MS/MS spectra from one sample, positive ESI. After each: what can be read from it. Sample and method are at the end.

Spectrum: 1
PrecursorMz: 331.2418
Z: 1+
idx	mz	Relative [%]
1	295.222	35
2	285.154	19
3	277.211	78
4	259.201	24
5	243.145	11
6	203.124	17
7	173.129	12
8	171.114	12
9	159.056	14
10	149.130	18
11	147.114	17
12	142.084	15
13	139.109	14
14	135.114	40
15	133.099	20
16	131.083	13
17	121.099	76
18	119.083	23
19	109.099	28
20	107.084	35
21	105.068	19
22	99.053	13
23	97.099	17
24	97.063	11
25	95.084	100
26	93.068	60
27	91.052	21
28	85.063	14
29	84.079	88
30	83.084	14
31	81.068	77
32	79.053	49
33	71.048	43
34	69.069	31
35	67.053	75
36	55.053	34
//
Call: Mass differences fit 3 H2O to 277.211. By mass alone: 55.053 C4H7+. No confident formula. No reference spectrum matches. Elutes at 4.7 min.

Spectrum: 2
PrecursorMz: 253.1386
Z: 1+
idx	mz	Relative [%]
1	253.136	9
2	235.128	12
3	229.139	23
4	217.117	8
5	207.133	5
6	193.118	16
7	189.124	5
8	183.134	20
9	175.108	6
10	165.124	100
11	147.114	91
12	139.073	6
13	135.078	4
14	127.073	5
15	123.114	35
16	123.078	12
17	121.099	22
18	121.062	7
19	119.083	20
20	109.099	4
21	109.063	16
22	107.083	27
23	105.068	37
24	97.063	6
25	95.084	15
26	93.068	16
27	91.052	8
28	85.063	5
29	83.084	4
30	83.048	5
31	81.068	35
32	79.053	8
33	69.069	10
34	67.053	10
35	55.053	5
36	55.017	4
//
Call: Mass differences fit H2O to 235.128, C2H4O2 to 193.118. By mass alone: 55.053 C4H7+. No confident formula. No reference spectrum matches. Elutes at 4.8 min.

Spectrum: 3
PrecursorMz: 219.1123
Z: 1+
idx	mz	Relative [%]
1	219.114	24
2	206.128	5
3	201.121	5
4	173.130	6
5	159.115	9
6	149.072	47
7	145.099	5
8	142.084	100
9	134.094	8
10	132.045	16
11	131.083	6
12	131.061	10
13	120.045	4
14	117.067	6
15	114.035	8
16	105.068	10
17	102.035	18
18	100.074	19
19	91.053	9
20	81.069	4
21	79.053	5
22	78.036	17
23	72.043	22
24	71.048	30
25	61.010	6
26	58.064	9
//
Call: Ion formula probably C12H15N2O2+. This ion alone may not settle the call. Elutes at 4.7 min.

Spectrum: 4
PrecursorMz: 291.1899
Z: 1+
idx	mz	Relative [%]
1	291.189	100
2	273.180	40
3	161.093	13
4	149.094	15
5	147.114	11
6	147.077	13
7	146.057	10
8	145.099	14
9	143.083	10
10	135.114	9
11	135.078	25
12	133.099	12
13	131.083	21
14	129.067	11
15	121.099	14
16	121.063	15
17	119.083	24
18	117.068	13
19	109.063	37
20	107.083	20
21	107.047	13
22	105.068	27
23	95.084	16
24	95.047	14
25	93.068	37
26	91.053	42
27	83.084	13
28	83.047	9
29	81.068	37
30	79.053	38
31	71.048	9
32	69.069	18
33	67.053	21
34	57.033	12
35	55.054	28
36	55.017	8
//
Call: By mass alone: 57.033 C3H5O+, 55.054 C4H7+, 55.017 C3H3O+. No confident formula. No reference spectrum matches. Elutes at 4.6 min.

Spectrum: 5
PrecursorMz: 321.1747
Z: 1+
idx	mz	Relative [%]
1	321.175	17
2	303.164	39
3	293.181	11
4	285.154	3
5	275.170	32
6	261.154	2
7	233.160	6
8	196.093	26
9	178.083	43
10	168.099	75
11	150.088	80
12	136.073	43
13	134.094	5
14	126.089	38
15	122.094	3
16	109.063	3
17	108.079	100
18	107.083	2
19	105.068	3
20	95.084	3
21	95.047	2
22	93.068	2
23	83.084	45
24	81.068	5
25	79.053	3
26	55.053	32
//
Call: Mass differences fit H2O to 303.164, CH2O2 to 275.170. By mass alone: 55.053 C4H7+. No confident formula. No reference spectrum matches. Elutes at 4.8 min.

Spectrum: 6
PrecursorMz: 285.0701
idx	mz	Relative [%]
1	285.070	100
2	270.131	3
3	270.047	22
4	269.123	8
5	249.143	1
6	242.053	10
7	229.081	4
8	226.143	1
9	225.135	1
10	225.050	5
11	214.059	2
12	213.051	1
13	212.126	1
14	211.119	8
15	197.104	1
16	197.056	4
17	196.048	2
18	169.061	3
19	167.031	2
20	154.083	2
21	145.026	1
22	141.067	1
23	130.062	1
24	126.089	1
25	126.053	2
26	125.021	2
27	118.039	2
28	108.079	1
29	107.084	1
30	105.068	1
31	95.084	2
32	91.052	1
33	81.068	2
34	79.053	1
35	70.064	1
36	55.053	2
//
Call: Mass differences fit C2H4O2 to 225.050. By mass alone: 118.039 C6H4N3+. No confident formula. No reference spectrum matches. Elutes at 4.7 min.

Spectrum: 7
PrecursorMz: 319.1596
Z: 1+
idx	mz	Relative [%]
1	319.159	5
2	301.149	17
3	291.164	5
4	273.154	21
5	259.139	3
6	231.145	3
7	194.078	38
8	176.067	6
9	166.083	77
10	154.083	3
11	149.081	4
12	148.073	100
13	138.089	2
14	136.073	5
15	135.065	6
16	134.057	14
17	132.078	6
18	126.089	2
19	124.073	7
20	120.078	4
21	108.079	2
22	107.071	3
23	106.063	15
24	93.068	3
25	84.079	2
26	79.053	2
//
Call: Mass differences fit H2O to 301.149, CH2O2 to 273.154. No confident formula. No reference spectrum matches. Elutes at 4.6 min.

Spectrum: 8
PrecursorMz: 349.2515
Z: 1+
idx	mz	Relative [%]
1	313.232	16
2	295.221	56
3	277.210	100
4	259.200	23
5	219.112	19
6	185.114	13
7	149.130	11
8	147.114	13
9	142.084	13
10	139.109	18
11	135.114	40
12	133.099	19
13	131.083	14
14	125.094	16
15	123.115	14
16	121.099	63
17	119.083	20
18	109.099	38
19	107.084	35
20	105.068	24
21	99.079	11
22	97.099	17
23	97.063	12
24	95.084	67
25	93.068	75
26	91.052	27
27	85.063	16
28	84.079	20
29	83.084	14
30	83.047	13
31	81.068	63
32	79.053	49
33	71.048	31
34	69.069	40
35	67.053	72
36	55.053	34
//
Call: By mass alone: 55.053 C4H7+. No confident formula. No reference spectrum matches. Elutes at 4.8 min.

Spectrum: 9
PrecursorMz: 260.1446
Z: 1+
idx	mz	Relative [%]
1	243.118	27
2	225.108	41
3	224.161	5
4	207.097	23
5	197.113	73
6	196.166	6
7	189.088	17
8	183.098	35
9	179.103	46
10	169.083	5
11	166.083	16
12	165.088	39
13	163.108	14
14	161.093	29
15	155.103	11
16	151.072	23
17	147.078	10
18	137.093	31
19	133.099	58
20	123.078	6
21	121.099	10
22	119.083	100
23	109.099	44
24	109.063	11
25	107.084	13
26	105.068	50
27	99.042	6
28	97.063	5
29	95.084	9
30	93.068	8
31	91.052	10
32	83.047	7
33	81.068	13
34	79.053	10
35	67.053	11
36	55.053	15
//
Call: Mass differences fit NH3 to 243.118, H2O + NH3 to 225.108. No confident formula. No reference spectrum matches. Elutes at 4.6 min.

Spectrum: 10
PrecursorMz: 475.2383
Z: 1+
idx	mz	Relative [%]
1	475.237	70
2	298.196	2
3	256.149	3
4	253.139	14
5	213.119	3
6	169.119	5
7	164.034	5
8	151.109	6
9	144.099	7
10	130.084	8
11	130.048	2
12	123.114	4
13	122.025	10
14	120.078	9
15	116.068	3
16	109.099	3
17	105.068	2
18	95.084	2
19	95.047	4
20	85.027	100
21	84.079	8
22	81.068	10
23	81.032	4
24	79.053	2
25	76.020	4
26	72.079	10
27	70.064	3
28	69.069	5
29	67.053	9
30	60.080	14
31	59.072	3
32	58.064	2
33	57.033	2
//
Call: Ion formula probably C20H35N4O9+. This spectrum alone may not be enough to confirm it. (p = 0.54). Elutes at 4.7 min.
Peaks:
  m/z 60.080 C3H10N+
  m/z 67.053 C5H7+
  m/z 69.069 C5H9+
  m/z 164.034 C8H6NO3+
  m/z 253.139 C9H21N2O6+
  m/z 475.237 precursor

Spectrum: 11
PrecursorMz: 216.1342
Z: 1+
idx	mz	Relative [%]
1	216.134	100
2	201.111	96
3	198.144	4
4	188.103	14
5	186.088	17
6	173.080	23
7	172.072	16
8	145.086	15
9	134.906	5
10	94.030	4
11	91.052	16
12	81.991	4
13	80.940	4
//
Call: Mass differences fit C2H4 to 188.103. By mass alone: 173.080 C8H13O4+. No confident formula. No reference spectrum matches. Elutes at 4.8 min.

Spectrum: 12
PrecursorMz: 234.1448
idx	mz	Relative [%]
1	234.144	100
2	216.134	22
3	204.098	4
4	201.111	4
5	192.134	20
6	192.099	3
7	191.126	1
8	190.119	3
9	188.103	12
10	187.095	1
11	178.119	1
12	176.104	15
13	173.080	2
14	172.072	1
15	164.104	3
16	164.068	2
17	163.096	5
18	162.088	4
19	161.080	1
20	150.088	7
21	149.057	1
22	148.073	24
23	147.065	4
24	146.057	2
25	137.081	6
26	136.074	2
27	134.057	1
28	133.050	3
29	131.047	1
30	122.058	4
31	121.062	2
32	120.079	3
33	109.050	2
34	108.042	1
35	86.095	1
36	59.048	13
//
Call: Mass differences fit H2O to 216.134, C2H2O to 192.134, C3H6 to 192.099, C2H6O to 188.103. By mass alone: 173.080 C8H13O4+, 163.096 C7H15O4+, 161.080 C7H13O4+, 147.065 C6H11O4+. Ranked ion formulas (unconfirmed): C9H20N3O4+ (67% of fragment height). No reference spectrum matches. Elutes at 4.7 min.

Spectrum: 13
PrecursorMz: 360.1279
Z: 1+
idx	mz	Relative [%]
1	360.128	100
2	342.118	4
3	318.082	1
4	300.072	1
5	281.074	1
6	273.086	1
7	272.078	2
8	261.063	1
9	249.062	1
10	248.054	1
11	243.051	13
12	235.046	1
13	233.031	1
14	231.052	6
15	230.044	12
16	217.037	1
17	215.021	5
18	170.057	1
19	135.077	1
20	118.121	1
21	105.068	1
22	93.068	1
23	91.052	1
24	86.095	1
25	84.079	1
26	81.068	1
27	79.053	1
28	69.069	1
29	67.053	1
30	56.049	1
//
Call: Ranked ion formulas (unconfirmed): C15H22NO9+ (60% of fragment height). Top candidate: [M+H]+ of C15H21NO9. If C15H22NO9+: fragment formulas: 342.118 C15H20NO8+, 318.082 C12H16NO9+, 248.054 C12H10NO5+, 230.044 C12H8NO4+, 69.069 C5H9+, 56.049 C3H6N+. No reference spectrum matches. Elutes at 4.8 min.

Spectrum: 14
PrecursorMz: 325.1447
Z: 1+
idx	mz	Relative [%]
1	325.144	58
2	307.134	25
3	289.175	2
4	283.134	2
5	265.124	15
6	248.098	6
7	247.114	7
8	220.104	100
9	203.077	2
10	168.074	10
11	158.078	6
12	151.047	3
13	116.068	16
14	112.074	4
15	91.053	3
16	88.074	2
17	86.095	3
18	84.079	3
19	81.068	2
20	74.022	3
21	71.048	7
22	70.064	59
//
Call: Mass differences fit H2O to 307.134, C2H4O2 to 265.124. No confident formula. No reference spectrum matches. Elutes at 4.7 min.

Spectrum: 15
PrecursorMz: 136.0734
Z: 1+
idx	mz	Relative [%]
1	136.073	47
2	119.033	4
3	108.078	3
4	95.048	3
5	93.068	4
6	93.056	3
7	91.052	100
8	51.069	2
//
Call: Composition C6H11NNaO+; not identified further. This scan alone may not settle the call. Elutes at 4.6 min.

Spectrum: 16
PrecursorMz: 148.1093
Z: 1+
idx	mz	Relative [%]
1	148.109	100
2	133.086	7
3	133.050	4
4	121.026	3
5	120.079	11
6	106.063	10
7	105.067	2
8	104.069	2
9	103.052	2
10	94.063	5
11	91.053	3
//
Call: Mass differences fit C2H4 to 120.079, C3H6 to 106.063, C2H7N to 103.052. No confident formula. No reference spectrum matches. Elutes at 4.7 min.

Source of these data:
Organism or sample type: Mus musculus
Instrument: Q Exactive
Study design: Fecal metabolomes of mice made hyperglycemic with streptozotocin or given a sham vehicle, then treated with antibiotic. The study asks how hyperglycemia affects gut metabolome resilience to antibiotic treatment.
Method: Q Exactive
Strain: C57BL/6J
Material: feces
Title: Hyperglycemic Gut Antibiotic Resilience
Keywords: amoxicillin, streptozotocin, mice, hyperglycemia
